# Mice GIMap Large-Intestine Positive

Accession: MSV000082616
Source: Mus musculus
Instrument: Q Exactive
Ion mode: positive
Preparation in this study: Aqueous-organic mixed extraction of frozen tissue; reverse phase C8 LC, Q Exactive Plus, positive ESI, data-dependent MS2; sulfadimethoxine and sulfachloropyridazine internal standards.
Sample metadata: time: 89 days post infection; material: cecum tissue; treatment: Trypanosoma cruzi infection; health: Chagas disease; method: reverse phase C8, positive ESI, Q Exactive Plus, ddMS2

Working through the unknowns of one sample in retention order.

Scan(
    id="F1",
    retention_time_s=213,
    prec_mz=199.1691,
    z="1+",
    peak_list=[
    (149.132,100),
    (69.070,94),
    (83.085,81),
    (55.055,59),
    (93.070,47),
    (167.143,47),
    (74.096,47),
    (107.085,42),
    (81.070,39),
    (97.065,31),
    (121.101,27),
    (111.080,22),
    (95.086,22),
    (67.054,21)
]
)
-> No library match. Formula: undetermined. Precursor loses CH4O to 167.143. Low-mass fragments fit 167.143 C11H19O+, 111.080 C7H11O+, 97.065 C6H9O+, 95.086 C7H11+, 83.085 C6H11+, 81.070 C6H9+, 69.070 C5H9+, 67.054 C5H7+, 55.055 C4H7+.

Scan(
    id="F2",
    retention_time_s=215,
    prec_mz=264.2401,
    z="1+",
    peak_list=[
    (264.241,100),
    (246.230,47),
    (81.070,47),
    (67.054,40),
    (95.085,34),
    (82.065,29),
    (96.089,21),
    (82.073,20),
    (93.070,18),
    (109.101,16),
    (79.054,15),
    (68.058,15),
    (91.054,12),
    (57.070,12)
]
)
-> Ion C18H31O+, likely [M+H-H2O]+ of C18H32O2; structure open. The selected precursor is its M+1 isotope peak.

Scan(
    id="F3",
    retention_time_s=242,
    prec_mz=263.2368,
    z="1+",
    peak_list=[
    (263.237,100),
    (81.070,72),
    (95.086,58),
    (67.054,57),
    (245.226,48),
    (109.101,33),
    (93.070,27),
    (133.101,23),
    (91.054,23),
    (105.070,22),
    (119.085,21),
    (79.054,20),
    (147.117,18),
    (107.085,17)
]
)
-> The ion is C18H31O+.
Peaks:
  67.054: C5H7+ loss of C13H24O
  79.054: C6H7+ loss of C12H24O
  81.070: C6H9+ loss of C12H22O
  91.054: C7H7+ loss of C11H24O
  93.070: C7H9+ loss of C11H22O
  95.086: C7H11+ loss of C11H20O
  105.070: C8H9+ loss of C10H22O
  107.085: C8H11+ loss of C10H20O
  109.101: C8H13+ loss of C10H18O
  119.085: C9H11+ loss of C9H20O
  133.101: C10H13+ loss of C8H18O
  147.117: C11H15+ loss of C7H16O
  245.226: C18H29+ loss of H2O
  263.237: C18H31O+ precursor

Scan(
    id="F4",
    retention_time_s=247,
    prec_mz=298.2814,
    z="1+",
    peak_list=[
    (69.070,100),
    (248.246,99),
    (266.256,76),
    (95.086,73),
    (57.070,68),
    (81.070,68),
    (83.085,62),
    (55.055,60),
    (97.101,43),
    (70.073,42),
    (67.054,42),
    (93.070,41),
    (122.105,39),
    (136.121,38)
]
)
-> Best ion formula, uncertain: C19H37O2+. The selected precursor is its M+1 isotope peak.

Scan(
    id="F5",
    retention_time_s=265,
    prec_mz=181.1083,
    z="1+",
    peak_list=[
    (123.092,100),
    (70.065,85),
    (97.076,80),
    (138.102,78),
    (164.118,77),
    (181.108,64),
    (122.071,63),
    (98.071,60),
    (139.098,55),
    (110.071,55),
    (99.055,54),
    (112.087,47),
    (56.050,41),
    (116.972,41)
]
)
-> Ion C8H13N4O+, likely [M+H]+ of C8H12N4O; structure open.
Peaks:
  56.050: C3H6N+ loss of C5H7N3O
  70.065: C4H8N+ loss of C4H5N3O
  97.076: C5H9N2+ loss of C3H4N2O
  98.071: C4H8N3+ loss of C4H5NO
  99.055: C4H7N2O+ loss of C4H6N2
  110.071: C5H8N3+ loss of C3H5NO
  112.087: C5H10N3+ loss of C3H3NO
  122.071: C6H8N3+ loss of C2H5NO
  123.092: C7H11N2+ loss of CH2N2O
  138.102: C7H12N3+ loss of HNCO
  139.098: C6H11N4+ loss of C2H2O
  181.108: C8H13N4O+ precursor

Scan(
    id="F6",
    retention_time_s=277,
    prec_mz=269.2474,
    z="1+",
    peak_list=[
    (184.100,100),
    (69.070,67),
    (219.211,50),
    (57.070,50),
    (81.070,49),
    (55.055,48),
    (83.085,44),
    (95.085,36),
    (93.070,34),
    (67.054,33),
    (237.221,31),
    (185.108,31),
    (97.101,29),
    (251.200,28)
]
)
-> The ion is C17H33O2+. Likely class: Fatty Acyls.
Peaks:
  55.055: C4H7+
  57.070: C4H9+
  67.054: C5H7+
  69.070: C5H9+
  81.070: C6H9+ loss of C11H24O2
  83.085: C6H11+ loss of C11H22O2
  93.070: C7H9+ loss of C10H24O2
  95.085: C7H11+ loss of C10H22O2
  97.101: C7H13+ loss of C10H20O2
  219.211: C16H27+ loss of CH6O2
  237.221: C16H29O+ loss of CH4O

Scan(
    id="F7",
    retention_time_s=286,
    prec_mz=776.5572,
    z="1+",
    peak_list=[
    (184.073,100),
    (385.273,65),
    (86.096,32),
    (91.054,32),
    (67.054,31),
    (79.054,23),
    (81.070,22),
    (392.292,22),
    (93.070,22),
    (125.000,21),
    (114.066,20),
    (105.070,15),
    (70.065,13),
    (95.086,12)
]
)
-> Best ion formula, uncertain: C45H79NO7P+. Likely class: Glycerophospholipids.
Peaks:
  67.054: C5H7+
  70.065: C4H8N+
  79.054: C6H7+
  81.070: C6H9+
  86.096: C5H12N+
  91.054: C7H7+
  93.070: C7H9+
  95.086: C7H11+
  105.070: C8H9+
  125.000: C2H6O4P+
  184.073: C5H15NO4P+
  385.273: C25H37O3+
  392.292: C20H43NO4P+

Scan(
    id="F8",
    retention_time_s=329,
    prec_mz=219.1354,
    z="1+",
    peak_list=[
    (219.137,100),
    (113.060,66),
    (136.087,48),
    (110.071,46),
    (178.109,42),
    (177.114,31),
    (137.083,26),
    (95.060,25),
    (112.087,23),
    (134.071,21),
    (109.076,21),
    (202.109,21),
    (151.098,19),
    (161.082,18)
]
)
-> Best ion formula, uncertain: C10H15N6+.
Peaks:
  95.060: C5H7N2+ loss of C5H8N4
  109.076: C6H9N2+ loss of C4H6N4
  110.071: C5H8N3+ loss of C5H7N3
  112.087: C5H10N3+ loss of C5H5N3
  134.071: C7H8N3+ loss of C3H7N3
  136.087: C7H10N3+ loss of C3H5N3
  137.083: C6H9N4+ loss of C4H6N2
  151.098: C7H11N4+ loss of C3H4N2
  161.082: C8H9N4+ loss of C2H6N2
  178.109: C8H12N5+ loss of C2H3N
  202.109: C10H12N5+ loss of NH3
  219.137: C10H15N6+ precursor

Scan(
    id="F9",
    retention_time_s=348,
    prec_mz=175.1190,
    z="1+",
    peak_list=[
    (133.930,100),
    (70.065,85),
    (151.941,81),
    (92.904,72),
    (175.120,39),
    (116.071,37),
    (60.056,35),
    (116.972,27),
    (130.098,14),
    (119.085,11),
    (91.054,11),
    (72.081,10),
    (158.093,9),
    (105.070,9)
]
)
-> The ion is C6H15N4O2+. This scan alone may not settle the call. Some main peaks are unassigned, so the spectrum may be mixed.

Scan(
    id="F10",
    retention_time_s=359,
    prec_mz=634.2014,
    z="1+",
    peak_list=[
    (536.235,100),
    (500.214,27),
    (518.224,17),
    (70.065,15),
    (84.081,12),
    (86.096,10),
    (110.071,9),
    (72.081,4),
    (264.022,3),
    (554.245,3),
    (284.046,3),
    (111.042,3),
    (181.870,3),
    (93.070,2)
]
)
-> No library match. Formula: undetermined. Low-mass fragments fit 110.071 C5H8N3+, 86.096 C5H12N+, 84.081 C5H10N+, 70.065 C4H8N+. Commonly read as 70.065 (proline immonium), though other structures fit.

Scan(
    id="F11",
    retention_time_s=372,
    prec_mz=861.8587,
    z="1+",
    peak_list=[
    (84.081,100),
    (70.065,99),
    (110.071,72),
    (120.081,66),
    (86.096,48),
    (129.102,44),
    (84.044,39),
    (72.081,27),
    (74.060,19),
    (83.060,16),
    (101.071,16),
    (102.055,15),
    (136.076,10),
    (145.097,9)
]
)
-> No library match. Formula: undetermined. Low-mass fragments fit 145.097 C6H13N2O2+, 136.076 C8H10NO+, 129.102 C6H13N2O+, 120.081 C8H10N+, 110.071 C5H8N3+, 102.055 C4H8NO2+, 101.071 C4H9N2O+, 86.096 C5H12N+, 84.081 C5H10N+, 84.044 C4H6NO+, 83.060 C4H7N2+, 74.060 C3H8NO+, 72.081 C4H10N+, 70.065 C4H8N+. Commonly read as 120.081 (phenylalanine immonium), 110.071 (histidine immonium), 86.096 (leucine or isoleucine immonium), though other structures fit.

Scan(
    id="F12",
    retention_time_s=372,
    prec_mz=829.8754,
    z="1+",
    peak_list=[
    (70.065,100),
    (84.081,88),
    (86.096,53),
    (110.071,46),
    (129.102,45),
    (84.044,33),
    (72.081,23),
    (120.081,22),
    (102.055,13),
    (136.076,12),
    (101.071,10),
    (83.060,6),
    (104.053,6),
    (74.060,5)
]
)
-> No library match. Formula: undetermined. Low-mass fragments fit 136.076 C8H10NO+, 129.102 C6H13N2O+, 120.081 C8H10N+, 110.071 C5H8N3+, 102.055 C4H8NO2+, 101.071 C4H9N2O+, 86.096 C5H12N+, 84.081 C5H10N+, 84.044 C4H6NO+, 83.060 C4H7N2+, 72.081 C4H10N+, 70.065 C4H8N+. Commonly read as 120.081 (phenylalanine immonium), 110.071 (histidine immonium), 86.096 (leucine or isoleucine immonium), though other structures fit.

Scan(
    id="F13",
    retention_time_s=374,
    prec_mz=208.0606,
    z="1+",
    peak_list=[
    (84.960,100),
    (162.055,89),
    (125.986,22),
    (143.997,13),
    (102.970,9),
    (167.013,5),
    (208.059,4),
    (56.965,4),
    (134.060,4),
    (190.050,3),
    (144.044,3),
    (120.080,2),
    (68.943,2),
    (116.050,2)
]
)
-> Ion C10H10NO4+, likely [M+H]+ of C10H9NO4; structure open. Some main peaks are unassigned, so the spectrum may be mixed.

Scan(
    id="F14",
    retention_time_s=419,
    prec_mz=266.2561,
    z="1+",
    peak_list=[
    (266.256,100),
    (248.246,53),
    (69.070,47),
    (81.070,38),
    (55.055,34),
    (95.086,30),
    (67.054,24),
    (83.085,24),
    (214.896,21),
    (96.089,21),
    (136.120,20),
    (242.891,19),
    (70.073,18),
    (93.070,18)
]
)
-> Best ion formula, uncertain: C18H33O+. The selected precursor is its M+1 isotope peak.

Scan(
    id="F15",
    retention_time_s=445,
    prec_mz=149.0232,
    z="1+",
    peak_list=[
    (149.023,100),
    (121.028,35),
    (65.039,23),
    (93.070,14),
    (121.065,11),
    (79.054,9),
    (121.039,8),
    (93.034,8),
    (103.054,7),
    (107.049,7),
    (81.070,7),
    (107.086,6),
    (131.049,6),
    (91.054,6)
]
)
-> The ion is C8H5O3+.

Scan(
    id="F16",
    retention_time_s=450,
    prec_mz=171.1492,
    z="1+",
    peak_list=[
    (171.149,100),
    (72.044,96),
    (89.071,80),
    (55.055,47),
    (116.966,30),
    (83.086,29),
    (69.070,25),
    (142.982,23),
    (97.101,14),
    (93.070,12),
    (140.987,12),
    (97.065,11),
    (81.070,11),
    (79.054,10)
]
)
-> Ion C9H19N2O+, likely [M+H]+ of C9H18N2O; structure open.
Peaks:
  55.055: C4H7+ loss of C5H12N2O
  69.070: C5H9+ loss of C4H10N2O
  72.044: C3H6NO+ loss of C6H13N
  79.054: C6H7+ loss of C3H12N2O
  81.070: C6H9+ loss of C3H10N2O
  83.086: C6H11+ loss of C3H8N2O
  89.071: C3H9N2O+ loss of C6H10
  93.070: C7H9+ loss of C2H10N2O
  97.065: C6H9O+ loss of C3H10N2
  97.101: C7H13+ loss of C2H6N2O
  171.149: C9H19N2O+ precursor
Possible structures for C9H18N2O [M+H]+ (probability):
  3-Cyclohexyl-1,1-dimethylurea, CN(C)C(=O)NC1CCCCC1: 43%
  [(E)-hex-2-enyl] N,N-dimethylcarbamimidate, CCCC=CCOC(=N)N(C)C: 5%
  other: 52%
